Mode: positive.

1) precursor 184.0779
83.006/14.6%
91.055/20.3%
94.086/13.4%
96.038/12.0%
97.045/33.5% C6H6F+
98.976/12.0%
101.038/41.6%
109.045/35.9% C7H6F+
110.051/12.2%
111.059/11.2% C7H8F+
116.956/11.5%
117.060/16.7%
118.067/75.1%
119.049/19.1%
119.066/18.9%
121.044/59.6% C8H6F+
122.052/12.4%
125.039/20.3% C7H6FO+
126.971/12.0%
129.047/14.1%
137.065/23.7%
138.070/100.0% C8H9FN+
Result: Tentatively 4-fluorophenylalanine, NC(Cc1ccc(F)cc1)C(=O)O (C9H10FNO2, [M+H]+). (p = 0.57). RT 66 s.
Possible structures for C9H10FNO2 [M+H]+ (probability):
- 4-fluorophenylalanine, NC(Cc1ccc(F)cc1)C(=O)O, p=57%
- m-fluoro-phenylalanine, NC(Cc1cccc(F)c1)C(=O)O, p=14%
- 2-fluorophenylalanine, NC(Cc1ccccc1F)C(=O)O, p=14%
- none of these, p=15%

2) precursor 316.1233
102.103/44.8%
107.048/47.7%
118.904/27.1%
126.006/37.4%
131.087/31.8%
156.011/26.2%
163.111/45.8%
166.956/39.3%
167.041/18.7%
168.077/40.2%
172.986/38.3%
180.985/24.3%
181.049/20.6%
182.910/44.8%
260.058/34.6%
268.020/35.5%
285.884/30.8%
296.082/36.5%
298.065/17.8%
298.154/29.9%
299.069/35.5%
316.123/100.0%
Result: The ion is C17H19ClN3O+. A better scan would help confirm this. Some main peaks are unassigned, so the spectrum may be mixed. RT 66 s.

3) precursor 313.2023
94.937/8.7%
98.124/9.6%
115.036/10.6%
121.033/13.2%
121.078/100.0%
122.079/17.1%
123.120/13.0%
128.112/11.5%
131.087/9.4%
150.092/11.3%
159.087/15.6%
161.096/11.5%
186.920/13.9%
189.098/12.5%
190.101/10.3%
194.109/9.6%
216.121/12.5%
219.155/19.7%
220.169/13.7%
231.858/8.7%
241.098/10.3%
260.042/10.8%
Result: C18H25N4O+; most likely C18H24N4O as [M+H]+. No structure assigned. Some main peaks are unassigned, so the spectrum may be mixed. RT 172 s.

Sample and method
Instrument: maXis
Extract: methanol
Dose: 10 µM
Run type: standard
Dataset: NIH Pharmacologically Active Library
